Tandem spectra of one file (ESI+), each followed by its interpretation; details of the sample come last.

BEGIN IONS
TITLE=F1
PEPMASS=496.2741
126.023 77 C2H8NO3S+
199.147 29
208.063 55 C7H14NO4S+
209.133 41 C16H17+
211.147 33
213.164 30 C16H21+
227.142 63
319.241 47 C24H31+ loss of C2H11NO6S
337.253 100 C24H33O+ loss of C2H9NO5S
462.266 84
END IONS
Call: Likely CC(CCC(=O)NCCS(=O)(=O)O)C1CCC2C3C(O)CC4CC(O)CCC4(C)C3CC(=O)C12C or a close isomer (C26H43NO7S, [M+H-H2O]+). (p = 0.76). It comes off at 251 s.

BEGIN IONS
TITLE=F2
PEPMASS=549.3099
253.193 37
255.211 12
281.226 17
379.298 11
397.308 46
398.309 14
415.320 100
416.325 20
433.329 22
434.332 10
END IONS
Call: Ion formula C27H49O9S+; adduct and structure open. This scan alone may not settle the call. Much of the strong signal is not assigned to this ion. It comes off at 260 s.

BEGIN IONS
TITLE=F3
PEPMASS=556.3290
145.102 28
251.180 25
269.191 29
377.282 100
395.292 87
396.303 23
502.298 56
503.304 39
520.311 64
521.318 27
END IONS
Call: Ion formula C29H50NO7S+; adduct and structure open. It comes off at 269 s.

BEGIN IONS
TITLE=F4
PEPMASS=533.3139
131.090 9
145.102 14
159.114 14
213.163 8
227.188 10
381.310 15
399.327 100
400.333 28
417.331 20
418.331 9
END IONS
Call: Ion formula C27H49O8S+; adduct and structure open. This scan alone may not settle the call. It comes off at 282 s.

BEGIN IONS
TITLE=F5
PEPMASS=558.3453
126.022 14 C2H8NO3S+
159.116 13 C12H15+
213.164 19 C16H21+
241.194 17
250.110 26 C10H20NO4S+
253.196 20 C19H25+
255.210 20
379.299 46 C27H39O+ loss of C2H13NO6S
504.314 100 C29H46NO4S+ loss of 3 H2O
505.317 37
END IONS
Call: [M+H]+ of C29H51NO7S; a weak lead is CC(CCCC(C)C1CCC2C3C(O)CC4CC(O)CCC4(C)C3CC(O)C12C)C(=O)NCCS(=O)(=O)O or something close to it. Likely class: Steroids and steroid derivatives. (p = 0.52). It comes off at 284 s.
Candidates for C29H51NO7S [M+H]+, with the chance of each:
  CC(CCCC(C)C1CCC2C3C(O)CC4CC(O)CCC4(C)C3CC(O)C12C)C(=O)NCCS(=O)(=O)O: 0.27
  CC(CCCC(C)C1C(O)CC2C3C(O)CC4CC(O)CCC4(C)C3CCC21C)C(=O)NCCS(=O)(=O)O (in silico): 0.06
  CC(CCCC(C)C1CCC2C3C(O)CC4CC(O)CC(O)C4(C)C3CCC12C)C(=O)NCCS(=O)(=O)O: 0.05
  other: 0.62

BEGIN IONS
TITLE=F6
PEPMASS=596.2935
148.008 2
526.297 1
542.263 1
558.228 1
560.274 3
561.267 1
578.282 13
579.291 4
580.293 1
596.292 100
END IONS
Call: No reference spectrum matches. Ranked ion formulas (unconfirmed): C37H43NO4P+ 0.12. Neutral losses: 2 H2O to 560.274. It comes off at 287 s.

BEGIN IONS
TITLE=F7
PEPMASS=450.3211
161.133 33 C12H17+
175.148 27 C13H19+
177.128 29 C12H17O+
189.164 24 C14H21+
201.163 55 C15H21+
215.180 45 C16H23+
321.259 46 C24H33+ loss of C2H11NO5
339.268 100 C24H35O+ loss of C2H9NO4
414.301 99 C26H40NO3+ loss of 2 H2O
415.302 31
END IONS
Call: Likely Glycoursodeoxycholic acid, CC(CCC(=O)NCC(=O)O)C1CCC2C3C(O)CC4CC(O)CCC4(C)C3CCC12C (C26H43NO5, [M+H]+). Likely class: Steroids and steroid derivatives. (p = 0.83). It comes off at 297 s.
Candidates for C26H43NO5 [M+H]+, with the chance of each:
  Glycoursodeoxycholic acid, CC(CCC(=O)NCC(=O)O)C1CCC2C3C(O)CC4CC(O)CCC4(C)C3CCC12C: 0.83
  glycodeoxycholic acid, CC(CCC(=O)NCC(=O)O)C1CCC2C3CCC4CC(O)CCC4(C)C3CC(O)C12C: 0.03
  other: 0.14

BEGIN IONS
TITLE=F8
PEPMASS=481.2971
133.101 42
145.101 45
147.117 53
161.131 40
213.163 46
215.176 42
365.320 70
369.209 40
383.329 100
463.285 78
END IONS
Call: Ion formula probably C27H45O5S+. This scan alone may not settle the call. It comes off at 313 s.

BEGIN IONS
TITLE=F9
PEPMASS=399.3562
115.960 9
131.974 5
133.969 11
151.982 6
229.919 4
248.981 5
296.295 100 C19H38NO+ loss of C4H9NO2
297.294 22
311.948 4
393.968 6
END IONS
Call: Likely pendecamaine, CCCCCCCCCCCCCCCC(=O)NCCC[N+](C)(C)CC(=O)[O-] or a close isomer (C23H46N2O3, [M+H]+). (p = 0.71). It comes off at 349 s.
Candidates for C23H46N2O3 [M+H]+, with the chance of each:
  pendecamaine, CCCCCCCCCCCCCCCC(=O)NCCC[N+](C)(C)CC(=O)[O-]: 0.71
  other: 0.29

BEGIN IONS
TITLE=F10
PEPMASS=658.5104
133.086 100 C6H13O3+
134.090 11
177.112 74 C8H17O4+
178.116 16
195.119 7
221.139 20 C10H21O5+
371.230 8
415.247 8
459.278 35
460.286 7
END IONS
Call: Ion C33H72NO11+, likely [M+NH4]+ of C33H68O11; structure open. (p = 0.87). It comes off at 405 s.
Candidates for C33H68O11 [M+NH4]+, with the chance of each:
  CCCCCCCCCCCC(C)OCCOCCOCCOCCOCCOCCOCCOCCOCCOCCO: 0.13
  C13-Alcohol-10-ethoxylate, CCCCCCCCCCCCCOCCOCCOCCOCCOCCOCCOCCOCCOCCOCCO: 0.11
  other: 0.76

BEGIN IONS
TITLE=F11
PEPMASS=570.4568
133.087 100 C6H13O3+
134.093 10
177.112 27 C8H17O4+
221.141 14 C13H19NO2+•
239.148 6 C10H23O6+
283.178 8
327.202 11 C14H31O8+
371.229 38 C16H35O9+ loss of C13H29N
531.261 25
532.257 8
END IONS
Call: Ion C29H64NO9+, likely [M+NH4]+ of C29H60O9; structure open. Likely class: Organooxygen compounds. (p = 0.89). It comes off at 407 s.
Candidates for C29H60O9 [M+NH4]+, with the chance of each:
  CCCCCCCCCCCC(C)OCCOCCOCCOCCOCCOCCOCCOCCO: 0.27
  CCCCCCCCCCCCCOCCOCCOCCOCCOCCOCCOCCOCCO: 0.18
  other: 0.55

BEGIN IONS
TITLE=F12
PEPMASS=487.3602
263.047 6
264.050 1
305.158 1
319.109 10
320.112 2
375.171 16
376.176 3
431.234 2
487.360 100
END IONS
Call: Ion formula probably C25H52NaO7+. Another ion of the same compound would help confirm this. It comes off at 408 s.

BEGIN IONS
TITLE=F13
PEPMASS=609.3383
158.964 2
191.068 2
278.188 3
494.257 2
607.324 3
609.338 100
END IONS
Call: Ion formula probably C34H50NaO8+. This scan alone may not settle the call. It comes off at 413 s.

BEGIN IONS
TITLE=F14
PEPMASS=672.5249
133.085 100
158.982 12
177.113 62 C8H17O4+
184.077 13 C12H10NO+
221.140 13 C13H19NO2+•
283.178 21 C15H25NO4+•
327.204 13 C17H29NO5+•
459.280 45 C20H43O11+
460.283 14
672.524 13 precursor
END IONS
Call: Ion formula probably C34H74NO11+. The call may need more than this one scan. (p = 0.66). It comes off at 421 s.

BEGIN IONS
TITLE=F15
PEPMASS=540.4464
133.086 100
151.097 11 C6H15O4+
177.114 51
195.125 12 C11H17NO2+•
221.141 22
228.142 6
239.149 9 C10H23O6+
283.175 21 C12H27O7+
327.201 86 C14H31O8+
328.200 28
END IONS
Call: Ion formula probably C28H62NO8+. (p = 0.84). It comes off at 424 s.

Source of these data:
MS platform: maXis
Method: positive ESI, C18, maXis qTOF
Run type: blank
Study: BileAcid - AnimalExtracts 88 positive
